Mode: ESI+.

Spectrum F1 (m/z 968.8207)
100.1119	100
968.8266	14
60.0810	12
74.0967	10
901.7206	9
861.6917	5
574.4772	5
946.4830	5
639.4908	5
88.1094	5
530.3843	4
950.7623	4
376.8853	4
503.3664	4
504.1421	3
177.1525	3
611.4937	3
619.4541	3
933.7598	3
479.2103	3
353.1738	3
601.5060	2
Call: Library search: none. No formula scored well. By mass alone: 100.1119 C6H14N+, 74.0967 C4H12N+, 60.0810 C3H10N+.

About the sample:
Species: Homo sapiens
Acquired on: 6545 Q-TOF LC/MS
Study: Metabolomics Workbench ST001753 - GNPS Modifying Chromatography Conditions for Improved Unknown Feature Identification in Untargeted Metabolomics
Keywords: GNPS
MassIVE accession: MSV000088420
